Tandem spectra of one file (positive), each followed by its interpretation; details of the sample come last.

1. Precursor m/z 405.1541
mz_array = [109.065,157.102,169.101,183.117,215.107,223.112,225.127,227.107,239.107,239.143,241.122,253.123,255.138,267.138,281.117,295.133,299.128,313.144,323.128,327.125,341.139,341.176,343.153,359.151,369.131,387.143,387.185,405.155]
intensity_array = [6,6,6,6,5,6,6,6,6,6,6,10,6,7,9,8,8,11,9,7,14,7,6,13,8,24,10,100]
Best ion formula, uncertain: C21H25O8+. This scan alone may not settle the call. Estimated probability 0.79. Observed at 4.9 min.
Assigned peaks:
- 109.065: C7H9O+
- 157.102: C12H13+
- 169.101: C13H13+
- 183.117: C14H15+
- 215.107: C14H15O2+ (C7H10O6 lost)
- 223.112: C16H15O+ (C5H10O7 lost)
- 225.127: C16H17O+ (C5H8O7 lost)
- 227.107: C15H15O2+ (C6H10O6 lost)
- 239.107: C16H15O2+ (C5H10O6 lost)
- 239.143: C17H19O+ (C4H6O7 lost)
- 241.122: C16H17O2+ (C5H8O6 lost)
- 253.123: C17H17O2+ (C4H8O6 lost)
- 255.138: C17H19O2+ (C4H6O6 lost)
- 267.138: C18H19O2+ (C3H6O6 lost)
- 281.117: C18H17O3+ (C3H8O5 lost)
- 295.133: C19H19O3+ (C2H6O5 lost)
- 299.128: C18H19O4+ (C3H6O4 lost)
- 313.144: C19H21O4+ (C2H4O4 lost)
- 323.128: C20H19O4+ (CH6O4 lost)
- 341.139: C20H21O5+ (CH2O2 + H2O lost)
- 343.153: C20H23O5+ (CH2O3 lost)
- 387.143: C21H23O7+ (H2O lost)
- 405.155: C21H25O8+ precursor

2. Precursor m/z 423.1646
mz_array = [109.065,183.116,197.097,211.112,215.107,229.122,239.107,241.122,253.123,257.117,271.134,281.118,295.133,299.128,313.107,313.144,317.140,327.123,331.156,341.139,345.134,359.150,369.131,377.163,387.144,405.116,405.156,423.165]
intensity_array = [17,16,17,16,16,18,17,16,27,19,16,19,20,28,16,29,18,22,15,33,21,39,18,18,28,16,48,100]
C21H27O9+; most likely C21H26O9 as [M+H]+. No structure assigned. Likely class: Prenol lipids. Estimated probability 0.92. Observed at 5.0 min.
Assigned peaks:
- 109.065: C7H9O+
- 183.116: C14H15+
- 197.097: C14H13O+
- 211.112: C15H15O+
- 215.107: C14H15O2+
- 229.122: C15H17O2+ (C6H10O7 lost)
- 239.107: C16H15O2+ (C5H12O7 lost)
- 241.122: C16H17O2+ (C5H10O7 lost)
- 253.123: C17H17O2+ (C4H10O7 lost)
- 257.117: C16H17O3+ (C5H10O6 lost)
- 271.134: C17H19O3+ (C4H8O6 lost)
- 281.118: C18H17O3+ (C3H10O6 lost)
- 295.133: C19H19O3+ (C2H8O6 lost)
- 299.128: C18H19O4+ (C3H8O5 lost)
- 313.107: C18H17O5+ (C3H10O4 lost)
- 313.144: C19H21O4+ (C2H6O5 lost)
- 327.123: C19H19O5+ (C2H8O4 lost)
- 341.139: C20H21O5+ (CH6O4 lost)
- 345.134: C19H21O6+ (C2H6O3 lost)
- 359.150: C20H23O6+ (CH2O2 + H2O lost)
- 387.144: C21H23O7+ (2 H2O lost)
- 423.165: C21H27O9+ precursor

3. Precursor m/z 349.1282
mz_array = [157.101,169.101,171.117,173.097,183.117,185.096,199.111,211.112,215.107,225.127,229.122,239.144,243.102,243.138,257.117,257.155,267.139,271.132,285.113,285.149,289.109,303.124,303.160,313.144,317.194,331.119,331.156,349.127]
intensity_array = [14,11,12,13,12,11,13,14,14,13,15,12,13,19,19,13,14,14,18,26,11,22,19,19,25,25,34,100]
C18H21O7+; most likely C18H20O7 as [M+H]+. No structure assigned. Estimated probability 0.79. Observed at 5.0 min.
Assigned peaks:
- 157.101: C12H13+ (C6H8O7 lost)
- 169.101: C13H13+ (C5H8O7 lost)
- 171.117: C13H15+ (C5H6O7 lost)
- 173.097: C12H13O+ (C6H8O6 lost)
- 183.117: C14H15+ (C4H6O7 lost)
- 185.096: C13H13O+ (C5H8O6 lost)
- 199.111: C14H15O+ (C4H6O6 lost)
- 211.112: C15H15O+ (C3H6O6 lost)
- 215.107: C14H15O2+ (C4H6O5 lost)
- 225.127: C16H17O+ (C2H4O6 lost)
- 229.122: C15H17O2+ (C3H4O5 lost)
- 243.102: C15H15O3+ (C3H6O4 lost)
- 243.138: C16H19O2+ (C2H2O5 lost)
- 257.117: C16H17O3+ (C2H4O4 lost)
- 271.132: C17H19O3+ (CH2O4 lost)
- 285.113: C17H17O4+ (CH2O2 + H2O lost)
- 303.124: C17H19O5+ (CH2O2 lost)
- 331.119: C18H19O6+ (H2O lost)
- 349.127: C18H21O7+ precursor

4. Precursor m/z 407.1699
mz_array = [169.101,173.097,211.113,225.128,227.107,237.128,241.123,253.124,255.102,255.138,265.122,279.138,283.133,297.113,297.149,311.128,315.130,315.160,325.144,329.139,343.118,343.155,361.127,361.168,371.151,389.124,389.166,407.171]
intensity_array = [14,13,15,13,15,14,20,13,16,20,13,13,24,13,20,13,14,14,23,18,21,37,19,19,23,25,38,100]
C21H27O8+; most likely C21H26O8 as [M+H]+. No structure assigned. Estimated probability 0.75. Observed at 5.0 min.
Assigned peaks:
- 169.101: C13H13+
- 173.097: C12H13O+
- 211.113: C15H15O+ (C6H12O7 lost)
- 225.128: C16H17O+ (C5H10O7 lost)
- 227.107: C15H15O2+ (C6H12O6 lost)
- 237.128: C17H17O+ (C4H10O7 lost)
- 241.123: C16H17O2+ (C5H10O6 lost)
- 255.102: C16H15O3+ (C5H12O5 lost)
- 255.138: C17H19O2+ (C4H8O6 lost)
- 265.122: C18H17O2+ (C3H10O6 lost)
- 279.138: C19H19O2+ (C2H8O6 lost)
- 283.133: C18H19O3+ (C3H8O5 lost)
- 297.113: C18H17O4+ (C3H10O4 lost)
- 297.149: C19H21O3+ (C2H6O5 lost)
- 311.128: C19H19O4+ (C2H8O4 lost)
- 315.160: C19H23O4+ (C2H4O4 lost)
- 325.144: C20H21O4+ (CH6O4 lost)
- 329.139: C19H21O5+ (C2H6O3 lost)
- 343.118: C19H19O6+ (C2H8O2 lost)
- 343.155: C20H23O5+ (CH2O2 + H2O lost)
- 407.171: C21H27O8+ precursor

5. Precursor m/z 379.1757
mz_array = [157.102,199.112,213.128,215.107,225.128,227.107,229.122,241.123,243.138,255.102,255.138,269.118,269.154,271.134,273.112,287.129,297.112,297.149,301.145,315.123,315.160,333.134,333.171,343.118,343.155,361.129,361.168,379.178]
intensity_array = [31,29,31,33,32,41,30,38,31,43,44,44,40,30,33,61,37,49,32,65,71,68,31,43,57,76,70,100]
C20H27O7+; most likely C20H26O7 as [M+H]+. No structure assigned. Estimated probability 0.92. Observed at 5.0 min.
Assigned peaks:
- 157.102: C12H13+
- 199.112: C14H15O+ (C6H12O6 lost)
- 213.128: C15H17O+ (C5H10O6 lost)
- 215.107: C14H15O2+ (C6H12O5 lost)
- 225.128: C16H17O+ (C4H10O6 lost)
- 227.107: C15H15O2+ (C5H12O5 lost)
- 229.122: C15H17O2+ (C5H10O5 lost)
- 241.123: C16H17O2+ (C4H10O5 lost)
- 243.138: C16H19O2+ (C4H8O5 lost)
- 255.138: C17H19O2+ (C3H8O5 lost)
- 269.118: C17H17O3+ (C3H10O4 lost)
- 269.154: C18H21O2+ (C2H6O5 lost)
- 271.134: C17H19O3+ (C3H8O4 lost)
- 273.112: C16H17O4+ (C4H10O3 lost)
- 287.129: C17H19O4+ (C3H8O3 lost)
- 297.112: C18H17O4+ (C2H10O3 lost)
- 297.149: C19H21O3+ (CH6O4 lost)
- 315.123: C18H19O5+ (C2H8O2 lost)
- 315.160: C19H23O4+ (CH2O2 + H2O lost)
- 333.134: C18H21O6+ (C2H6O lost)
- 343.155: C20H23O5+ (2 H2O lost)
- 379.178: C20H27O7+ precursor

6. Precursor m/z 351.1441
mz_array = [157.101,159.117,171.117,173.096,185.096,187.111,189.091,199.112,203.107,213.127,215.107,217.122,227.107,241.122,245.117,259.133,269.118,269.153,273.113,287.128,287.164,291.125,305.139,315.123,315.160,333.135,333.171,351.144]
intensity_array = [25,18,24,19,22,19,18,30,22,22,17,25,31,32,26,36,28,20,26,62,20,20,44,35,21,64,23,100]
C18H23O7+; most likely C18H22O7 as [M+H]+. No structure assigned. Estimated probability 0.89. Observed at 5.0 min.
Assigned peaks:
- 157.101: C12H13+ (C6H10O7 lost)
- 159.117: C12H15+ (C6H8O7 lost)
- 171.117: C13H15+ (C5H8O7 lost)
- 173.096: C12H13O+ (C6H10O6 lost)
- 185.096: C13H13O+ (C5H10O6 lost)
- 187.111: C13H15O+ (C5H8O6 lost)
- 189.091: C12H13O2+ (C6H10O5 lost)
- 199.112: C14H15O+ (C4H8O6 lost)
- 203.107: C13H15O2+ (C5H8O5 lost)
- 213.127: C15H17O+ (C3H6O6 lost)
- 215.107: C14H15O2+ (C4H8O5 lost)
- 217.122: C14H17O2+ (C4H6O5 lost)
- 227.107: C15H15O2+ (C3H8O5 lost)
- 241.122: C16H17O2+ (C2H6O5 lost)
- 245.117: C15H17O3+ (C3H6O4 lost)
- 259.133: C16H19O3+ (C2H4O4 lost)
- 269.118: C17H17O3+ (CH6O4 lost)
- 273.113: C16H17O4+ (C2H6O3 lost)
- 287.128: C17H19O4+ (CH2O2 + H2O lost)
- 305.139: C17H21O5+ (CH2O2 lost)
- 315.123: C18H19O5+ (2 H2O lost)
- 351.144: C18H23O7+ precursor

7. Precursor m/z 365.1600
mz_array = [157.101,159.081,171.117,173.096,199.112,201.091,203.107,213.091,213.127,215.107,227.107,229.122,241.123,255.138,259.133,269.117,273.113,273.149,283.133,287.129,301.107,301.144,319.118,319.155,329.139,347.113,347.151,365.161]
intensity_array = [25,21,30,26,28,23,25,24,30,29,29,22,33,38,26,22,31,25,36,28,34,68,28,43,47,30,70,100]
C19H25O7+; most likely C19H24O7 as [M+H]+. No structure assigned. Estimated probability 0.90. Observed at 5.0 min.
Assigned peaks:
- 157.101: C12H13+
- 159.081: C11H11O+
- 171.117: C13H15+ (C6H10O7 lost)
- 173.096: C12H13O+ (C7H12O6 lost)
- 199.112: C14H15O+ (C5H10O6 lost)
- 201.091: C13H13O2+ (C6H12O5 lost)
- 203.107: C13H15O2+ (C6H10O5 lost)
- 213.091: C14H13O2+ (C5H12O5 lost)
- 213.127: C15H17O+ (C4H8O6 lost)
- 215.107: C14H15O2+ (C5H10O5 lost)
- 227.107: C15H15O2+ (C4H10O5 lost)
- 229.122: C15H17O2+ (C4H8O5 lost)
- 241.123: C16H17O2+ (C3H8O5 lost)
- 255.138: C17H19O2+ (C2H6O5 lost)
- 259.133: C16H19O3+ (C3H6O4 lost)
- 269.117: C17H17O3+ (C2H8O4 lost)
- 273.113: C16H17O4+ (C3H8O3 lost)
- 273.149: C17H21O3+ (C2H4O4 lost)
- 283.133: C18H19O3+ (CH6O4 lost)
- 301.107: C17H17O5+ (C2H8O2 lost)
- 301.144: C18H21O4+ (CH2O2 + H2O lost)
- 319.118: C17H19O6+ (C2H6O lost)
- 319.155: C18H23O5+ (CH2O2 lost)
- 329.139: C19H21O5+ (2 H2O lost)
- 365.161: C19H25O7+ precursor

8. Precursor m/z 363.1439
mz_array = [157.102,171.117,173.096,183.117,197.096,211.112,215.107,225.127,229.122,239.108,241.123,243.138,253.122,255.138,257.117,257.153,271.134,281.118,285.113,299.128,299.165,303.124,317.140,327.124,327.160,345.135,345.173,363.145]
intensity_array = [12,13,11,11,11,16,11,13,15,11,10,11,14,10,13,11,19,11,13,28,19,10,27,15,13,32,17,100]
Ion formula C19H23O7+; adduct and structure open. May be an in-source fragment. Estimated probability 1.00. Observed at 5.0 min.
Assigned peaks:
- 157.102: C12H13+
- 171.117: C13H15+ (C6H8O7 lost)
- 173.096: C12H13O+ (C7H10O6 lost)
- 183.117: C14H15+ (C5H8O7 lost)
- 197.096: C14H13O+ (C5H10O6 lost)
- 211.112: C15H15O+ (C4H8O6 lost)
- 215.107: C14H15O2+ (C5H8O5 lost)
- 225.127: C16H17O+ (C3H6O6 lost)
- 229.122: C15H17O2+ (C4H6O5 lost)
- 239.108: C16H15O2+ (C3H8O5 lost)
- 241.123: C16H17O2+ (C3H6O5 lost)
- 243.138: C16H19O2+ (C3H4O5 lost)
- 253.122: C17H17O2+ (C2H6O5 lost)
- 255.138: C17H19O2+ (C2H4O5 lost)
- 257.117: C16H17O3+ (C3H6O4 lost)
- 257.153: C17H21O2+ (C2H2O5 lost)
- 271.134: C17H19O3+ (C2H4O4 lost)
- 281.118: C18H17O3+ (CH6O4 lost)
- 299.128: C18H19O4+ (CH2O2 + H2O lost)
- 303.124: C17H19O5+ (C2H4O2 lost)
- 327.124: C19H19O5+ (2 H2O lost)
- 363.145: C19H23O7+ precursor

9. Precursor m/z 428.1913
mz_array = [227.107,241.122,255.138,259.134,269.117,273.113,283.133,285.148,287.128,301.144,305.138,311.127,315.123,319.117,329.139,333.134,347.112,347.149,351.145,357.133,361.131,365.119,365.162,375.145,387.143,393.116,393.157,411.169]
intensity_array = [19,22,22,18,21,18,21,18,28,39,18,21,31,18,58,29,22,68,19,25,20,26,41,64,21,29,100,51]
C20H30NO9+; most likely C20H26O9 as [M+NH4]+. No structure assigned. Estimated probability 0.97. Observed at 5.0 min.
Assigned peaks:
- 227.107: C15H15O2+
- 255.138: C17H19O2+ (C3H11NO7 lost)
- 269.117: C17H17O3+ (C3H13NO6 lost)
- 283.133: C18H19O3+ (C2H11NO6 lost)
- 285.148: C18H21O3+ (C2H9NO6 lost)
- 287.128: C17H19O4+ (C3H11NO5 lost)
- 301.144: C18H21O4+ (C2H9NO5 lost)
- 305.138: C17H21O5+ (C3H9NO4 lost)
- 311.127: C19H19O4+ (CH11NO5 lost)
- 315.123: C18H19O5+ (C2H11NO4 lost)
- 319.117: C17H19O6+ (C3H11NO3 lost)
- 329.139: C19H21O5+ (CH9NO4 lost)
- 333.134: C18H21O6+ (C2H9NO3 lost)
- 347.112: C18H19O7+ (C2H11NO2 lost)
- 347.149: C19H23O6+ (CH7NO3 lost)
- 351.145: C18H23O7+ (C2H7NO2 lost)
- 357.133: C20H21O6+ (H9NO3 lost)
- 375.145: C20H23O7+ (2 H2O + NH3 lost)

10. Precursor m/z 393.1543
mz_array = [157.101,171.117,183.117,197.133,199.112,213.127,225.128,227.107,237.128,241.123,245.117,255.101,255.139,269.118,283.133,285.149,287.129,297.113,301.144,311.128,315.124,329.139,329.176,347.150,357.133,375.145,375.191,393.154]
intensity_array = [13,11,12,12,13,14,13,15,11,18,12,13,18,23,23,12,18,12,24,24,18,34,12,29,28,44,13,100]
Ion formula C20H25O8+; adduct and structure open. Estimated probability 1.00. Observed at 5.0 min.
Assigned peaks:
- 157.101: C12H13+
- 171.117: C13H15+
- 183.117: C14H15+
- 197.133: C15H17+ (C5H8O8 lost)
- 199.112: C14H15O+ (C6H10O7 lost)
- 213.127: C15H17O+ (C5H8O7 lost)
- 225.128: C16H17O+ (C4H8O7 lost)
- 227.107: C15H15O2+ (C5H10O6 lost)
- 237.128: C17H17O+ (C3H8O7 lost)
- 241.123: C16H17O2+ (C4H8O6 lost)
- 245.117: C15H17O3+ (C5H8O5 lost)
- 255.101: C16H15O3+ (C4H10O5 lost)
- 255.139: C17H19O2+ (C3H6O6 lost)
- 269.118: C17H17O3+ (C3H8O5 lost)
- 283.133: C18H19O3+ (C2H6O5 lost)
- 285.149: C18H21O3+ (C2H4O5 lost)
- 287.129: C17H19O4+ (C3H6O4 lost)
- 297.113: C18H17O4+ (C2H8O4 lost)
- 301.144: C18H21O4+ (C2H4O4 lost)
- 311.128: C19H19O4+ (CH6O4 lost)
- 315.124: C18H19O5+ (C2H6O3 lost)
- 329.139: C19H21O5+ (CH2O2 + H2O lost)
- 357.133: C20H21O6+ (2 H2O lost)
- 393.154: C20H25O8+ precursor

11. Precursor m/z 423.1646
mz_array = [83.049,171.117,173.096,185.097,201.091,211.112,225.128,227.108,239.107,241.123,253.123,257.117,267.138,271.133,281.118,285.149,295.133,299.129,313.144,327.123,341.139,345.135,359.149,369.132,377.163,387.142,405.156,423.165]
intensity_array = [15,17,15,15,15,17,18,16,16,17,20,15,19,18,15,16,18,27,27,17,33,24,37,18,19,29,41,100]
C21H27O9+; most likely C21H26O9 as [M+H]+. No structure assigned. Likely class: Prenol lipids. Estimated probability 0.94. Observed at 5.1 min.
Assigned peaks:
- 83.049: C5H7O+
- 171.117: C13H15+
- 173.096: C12H13O+
- 185.097: C13H13O+
- 201.091: C13H13O2+
- 211.112: C15H15O+
- 225.128: C16H17O+ (C5H10O8 lost)
- 227.108: C15H15O2+ (C6H12O7 lost)
- 239.107: C16H15O2+ (C5H12O7 lost)
- 241.123: C16H17O2+ (C5H10O7 lost)
- 253.123: C17H17O2+ (C4H10O7 lost)
- 257.117: C16H17O3+ (C5H10O6 lost)
- 267.138: C18H19O2+ (C3H8O7 lost)
- 271.133: C17H19O3+ (C4H8O6 lost)
- 281.118: C18H17O3+ (C3H10O6 lost)
- 285.149: C18H21O3+ (C3H6O6 lost)
- 295.133: C19H19O3+ (C2H8O6 lost)
- 299.129: C18H19O4+ (C3H8O5 lost)
- 313.144: C19H21O4+ (C2H6O5 lost)
- 327.123: C19H19O5+ (C2H8O4 lost)
- 341.139: C20H21O5+ (CH6O4 lost)
- 359.149: C20H23O6+ (CH2O2 + H2O lost)
- 423.165: C21H27O9+ precursor

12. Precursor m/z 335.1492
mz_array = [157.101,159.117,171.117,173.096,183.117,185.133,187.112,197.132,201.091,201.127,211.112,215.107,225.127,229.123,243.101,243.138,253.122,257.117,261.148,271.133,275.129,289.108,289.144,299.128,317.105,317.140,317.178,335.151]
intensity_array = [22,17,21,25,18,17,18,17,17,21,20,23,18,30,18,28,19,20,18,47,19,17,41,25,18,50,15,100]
C18H23O6+; most likely C18H22O6 as [M+H]+. No structure assigned. Estimated probability 0.74. Observed at 5.1 min.
Assigned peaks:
- 157.101: C12H13+ (C6H10O6 lost)
- 159.117: C12H15+ (C6H8O6 lost)
- 171.117: C13H15+ (C5H8O6 lost)
- 173.096: C12H13O+ (C6H10O5 lost)
- 183.117: C14H15+ (C4H8O6 lost)
- 185.133: C14H17+ (C4H6O6 lost)
- 187.112: C13H15O+ (C5H8O5 lost)
- 197.132: C15H17+ (C3H6O6 lost)
- 201.091: C13H13O2+ (C5H10O4 lost)
- 201.127: C14H17O+ (C4H6O5 lost)
- 211.112: C15H15O+ (C3H8O5 lost)
- 215.107: C14H15O2+ (C4H8O4 lost)
- 225.127: C16H17O+ (C2H6O5 lost)
- 229.123: C15H17O2+ (C3H6O4 lost)
- 243.101: C15H15O3+ (C3H8O3 lost)
- 243.138: C16H19O2+ (C2H4O4 lost)
- 253.122: C17H17O2+ (CH6O4 lost)
- 257.117: C16H17O3+ (C2H6O3 lost)
- 261.148: C16H21O3+ (C2H2O3 lost)
- 271.133: C17H19O3+ (CH2O2 + H2O lost)
- 289.108: C16H17O5+ (C2H6O lost)
- 289.144: C17H21O4+ (CH2O2 lost)
- 299.128: C18H19O4+ (2 H2O lost)
- 335.151: C18H23O6+ precursor

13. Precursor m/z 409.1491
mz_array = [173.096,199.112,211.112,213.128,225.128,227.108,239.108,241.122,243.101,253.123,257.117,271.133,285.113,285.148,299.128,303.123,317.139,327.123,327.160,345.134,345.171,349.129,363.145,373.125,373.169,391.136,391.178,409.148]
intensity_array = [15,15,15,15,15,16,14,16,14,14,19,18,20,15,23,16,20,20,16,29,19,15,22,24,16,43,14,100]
Ion formula C20H25O9+; adduct and structure open. Estimated probability 0.99. Observed at 5.1 min.
Assigned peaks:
- 173.096: C12H13O+
- 199.112: C14H15O+
- 211.112: C15H15O+ (C5H10O8 lost)
- 213.128: C15H17O+ (C5H8O8 lost)
- 225.128: C16H17O+ (C4H8O8 lost)
- 227.108: C15H15O2+ (C5H10O7 lost)
- 239.108: C16H15O2+ (C4H10O7 lost)
- 241.122: C16H17O2+ (C4H8O7 lost)
- 243.101: C15H15O3+ (C5H10O6 lost)
- 253.123: C17H17O2+ (C3H8O7 lost)
- 257.117: C16H17O3+ (C4H8O6 lost)
- 271.133: C17H19O3+ (C3H6O6 lost)
- 285.113: C17H17O4+ (C3H8O5 lost)
- 285.148: C18H21O3+ (C2H4O6 lost)
- 299.128: C18H19O4+ (C2H6O5 lost)
- 303.123: C17H19O5+ (C3H6O4 lost)
- 317.139: C18H21O5+ (C2H4O4 lost)
- 327.123: C19H19O5+ (CH6O4 lost)
- 345.134: C19H21O6+ (CH2O2 + H2O lost)
- 349.129: C18H21O7+ (C2H4O2 lost)
- 363.145: C19H23O7+ (CH2O2 lost)
- 409.148: C20H25O9+ precursor

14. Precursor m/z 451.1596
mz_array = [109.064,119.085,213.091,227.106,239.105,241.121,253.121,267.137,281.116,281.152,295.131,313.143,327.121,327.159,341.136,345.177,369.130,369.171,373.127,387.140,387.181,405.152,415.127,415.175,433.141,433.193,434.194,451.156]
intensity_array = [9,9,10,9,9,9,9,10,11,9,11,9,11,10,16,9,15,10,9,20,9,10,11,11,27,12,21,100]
Reads as calcium adduct ion (CaC17H30N3O7Na+). Estimated probability 0.53. Observed at 5.1 min.

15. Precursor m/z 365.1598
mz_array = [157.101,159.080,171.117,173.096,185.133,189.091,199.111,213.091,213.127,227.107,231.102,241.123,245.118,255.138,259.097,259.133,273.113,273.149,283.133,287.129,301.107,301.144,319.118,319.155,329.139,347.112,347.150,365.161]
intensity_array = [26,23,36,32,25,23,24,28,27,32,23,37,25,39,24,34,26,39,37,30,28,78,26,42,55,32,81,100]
C19H25O7+; most likely C19H24O7 as [M+H]+. No structure assigned. Estimated probability 0.90. Observed at 5.1 min.
Assigned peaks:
- 157.101: C12H13+
- 159.080: C11H11O+
- 171.117: C13H15+ (C6H10O7 lost)
- 173.096: C12H13O+ (C7H12O6 lost)
- 185.133: C14H17+ (C5H8O7 lost)
- 189.091: C12H13O2+ (C7H12O5 lost)
- 199.111: C14H15O+ (C5H10O6 lost)
- 213.091: C14H13O2+ (C5H12O5 lost)
- 213.127: C15H17O+ (C4H8O6 lost)
- 227.107: C15H15O2+ (C4H10O5 lost)
- 231.102: C14H15O3+ (C5H10O4 lost)
- 241.123: C16H17O2+ (C3H8O5 lost)
- 245.118: C15H17O3+ (C4H8O4 lost)
- 255.138: C17H19O2+ (C2H6O5 lost)
- 259.097: C15H15O4+ (C4H10O3 lost)
- 259.133: C16H19O3+ (C3H6O4 lost)
- 273.113: C16H17O4+ (C3H8O3 lost)
- 273.149: C17H21O3+ (C2H4O4 lost)
- 283.133: C18H19O3+ (CH6O4 lost)
- 301.107: C17H17O5+ (C2H8O2 lost)
- 301.144: C18H21O4+ (CH2O2 + H2O lost)
- 319.118: C17H19O6+ (C2H6O lost)
- 319.155: C18H23O5+ (CH2O2 lost)
- 329.139: C19H21O5+ (2 H2O lost)
- 365.161: C19H25O7+ precursor

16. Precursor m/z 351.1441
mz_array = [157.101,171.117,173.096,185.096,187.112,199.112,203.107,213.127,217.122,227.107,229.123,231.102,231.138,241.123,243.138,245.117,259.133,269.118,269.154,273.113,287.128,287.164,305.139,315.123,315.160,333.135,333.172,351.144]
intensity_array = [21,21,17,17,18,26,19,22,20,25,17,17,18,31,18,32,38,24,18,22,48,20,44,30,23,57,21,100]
C18H23O7+; most likely C18H22O7 as [M+H]+. No structure assigned. Estimated probability 0.89. Observed at 5.1 min.
Assigned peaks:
- 157.101: C12H13+ (C6H10O7 lost)
- 171.117: C13H15+ (C5H8O7 lost)
- 173.096: C12H13O+ (C6H10O6 lost)
- 185.096: C13H13O+ (C5H10O6 lost)
- 187.112: C13H15O+ (C5H8O6 lost)
- 199.112: C14H15O+ (C4H8O6 lost)
- 203.107: C13H15O2+ (C5H8O5 lost)
- 213.127: C15H17O+ (C3H6O6 lost)
- 217.122: C14H17O2+ (C4H6O5 lost)
- 227.107: C15H15O2+ (C3H8O5 lost)
- 229.123: C15H17O2+ (C3H6O5 lost)
- 231.102: C14H15O3+ (C4H8O4 lost)
- 231.138: C15H19O2+ (C3H4O5 lost)
- 241.123: C16H17O2+ (C2H6O5 lost)
- 243.138: C16H19O2+ (C2H4O5 lost)
- 245.117: C15H17O3+ (C3H6O4 lost)
- 259.133: C16H19O3+ (C2H4O4 lost)
- 269.118: C17H17O3+ (CH6O4 lost)
- 273.113: C16H17O4+ (C2H6O3 lost)
- 287.128: C17H19O4+ (CH2O2 + H2O lost)
- 305.139: C17H21O5+ (CH2O2 lost)
- 315.123: C18H19O5+ (2 H2O lost)
- 351.144: C18H23O7+ precursor

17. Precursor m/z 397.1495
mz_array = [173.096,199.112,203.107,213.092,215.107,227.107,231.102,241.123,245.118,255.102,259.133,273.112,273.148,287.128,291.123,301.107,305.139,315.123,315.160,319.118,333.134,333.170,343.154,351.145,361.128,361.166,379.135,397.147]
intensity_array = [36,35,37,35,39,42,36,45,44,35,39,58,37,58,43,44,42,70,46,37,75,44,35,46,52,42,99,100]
C19H25O9+; most likely C19H24O9 as [M+H]+. No structure assigned. Estimated probability 0.96. Observed at 5.1 min.
Assigned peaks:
- 173.096: C12H13O+
- 199.112: C14H15O+ (C5H10O8 lost)
- 203.107: C13H15O2+ (C6H10O7 lost)
- 213.092: C14H13O2+ (C5H12O7 lost)
- 215.107: C14H15O2+ (C5H10O7 lost)
- 227.107: C15H15O2+ (C4H10O7 lost)
- 231.102: C14H15O3+ (C5H10O6 lost)
- 241.123: C16H17O2+ (C3H8O7 lost)
- 245.118: C15H17O3+ (C4H8O6 lost)
- 255.102: C16H15O3+ (C3H10O6 lost)
- 259.133: C16H19O3+ (C3H6O6 lost)
- 273.112: C16H17O4+ (C3H8O5 lost)
- 273.148: C17H21O3+ (C2H4O6 lost)
- 287.128: C17H19O4+ (C2H6O5 lost)
- 291.123: C16H19O5+ (C3H6O4 lost)
- 301.107: C17H17O5+ (C2H8O4 lost)
- 305.139: C17H21O5+ (C2H4O4 lost)
- 315.123: C18H19O5+ (CH6O4 lost)
- 319.118: C17H19O6+ (C2H6O3 lost)
- 333.134: C18H21O6+ (CH2O2 + H2O lost)
- 351.145: C18H23O7+ (CH2O2 lost)
- 361.128: C19H21O7+ (2 H2O lost)
- 397.147: C19H25O9+ precursor

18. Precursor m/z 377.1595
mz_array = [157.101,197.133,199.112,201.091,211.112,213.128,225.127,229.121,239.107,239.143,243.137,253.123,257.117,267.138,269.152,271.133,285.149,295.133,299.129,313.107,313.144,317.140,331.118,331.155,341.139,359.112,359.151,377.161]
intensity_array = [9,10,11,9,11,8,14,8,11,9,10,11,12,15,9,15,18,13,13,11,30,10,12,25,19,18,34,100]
C20H25O7+; most likely C20H24O7 as [M+H]+. No structure assigned. Estimated probability 0.77. Observed at 5.1 min.
Assigned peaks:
- 157.101: C12H13+
- 197.133: C15H17+ (C5H8O7 lost)
- 199.112: C14H15O+ (C6H10O6 lost)
- 201.091: C13H13O2+ (C7H12O5 lost)
- 211.112: C15H15O+ (C5H10O6 lost)
- 213.128: C15H17O+ (C5H8O6 lost)
- 225.127: C16H17O+ (C4H8O6 lost)
- 239.107: C16H15O2+ (C4H10O5 lost)
- 239.143: C17H19O+ (C3H6O6 lost)
- 253.123: C17H17O2+ (C3H8O5 lost)
- 257.117: C16H17O3+ (C4H8O4 lost)
- 267.138: C18H19O2+ (C2H6O5 lost)
- 271.133: C17H19O3+ (C3H6O4 lost)
- 285.149: C18H21O3+ (C2H4O4 lost)
- 295.133: C19H19O3+ (CH6O4 lost)
- 313.107: C18H17O5+ (C2H8O2 lost)
- 313.144: C19H21O4+ (CH2O2 + H2O lost)
- 331.118: C18H19O6+ (C2H6O lost)
- 331.155: C19H23O5+ (CH2O2 lost)
- 341.139: C20H21O5+ (2 H2O lost)
- 377.161: C20H25O7+ precursor
Possible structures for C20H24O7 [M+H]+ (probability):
- Ailanthone, C=C1C(O)C2(O)OCC34C(CC5C(C)=CC(=O)C(O)C5(C)C23)OC(=O)CC14 0.07
- CC1C(=O)OC2CC34C5CC(C(C)(C)C)C36CC(=O)OC6OC4(C(=O)O5)C21 0.05
- Shinjudilactone, CC1=CC(=O)C(O)C2(C)C1CC1OC(=O)CC3C(C)C4(O)C(=O)OCC13C42 0.05
- not listed 0.83

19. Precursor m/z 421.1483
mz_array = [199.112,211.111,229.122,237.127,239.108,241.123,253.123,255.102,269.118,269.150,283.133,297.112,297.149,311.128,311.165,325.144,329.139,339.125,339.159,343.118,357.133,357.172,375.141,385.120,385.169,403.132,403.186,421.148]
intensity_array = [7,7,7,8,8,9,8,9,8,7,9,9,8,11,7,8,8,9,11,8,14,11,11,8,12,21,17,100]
Ion formula C21H25O9+; adduct and structure open. Estimated probability 0.92. Observed at 5.1 min.
Assigned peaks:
- 199.112: C14H15O+
- 211.111: C15H15O+
- 229.122: C15H17O2+ (C6H8O7 lost)
- 237.127: C17H17O+ (C4H8O8 lost)
- 241.123: C16H17O2+ (C5H8O7 lost)
- 253.123: C17H17O2+ (C4H8O7 lost)
- 255.102: C16H15O3+ (C5H10O6 lost)
- 269.118: C17H17O3+ (C4H8O6 lost)
- 283.133: C18H19O3+ (C3H6O6 lost)
- 297.112: C18H17O4+ (C3H8O5 lost)
- 297.149: C19H21O3+ (C2H4O6 lost)
- 311.128: C19H19O4+ (C2H6O5 lost)
- 325.144: C20H21O4+ (CH4O5 lost)
- 329.139: C19H21O5+ (C2H4O4 lost)
- 343.118: C19H19O6+ (C2H6O3 lost)
- 357.133: C20H21O6+ (CH2O2 + H2O lost)
- 421.148: C21H25O9+ precursor

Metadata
Source given for the study: environmental samples
Mass spectrometer: Q Exactive
Sample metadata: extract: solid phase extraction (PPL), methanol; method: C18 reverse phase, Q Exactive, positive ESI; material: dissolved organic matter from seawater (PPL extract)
Dataset: Lab ETNP 2017 and 2018
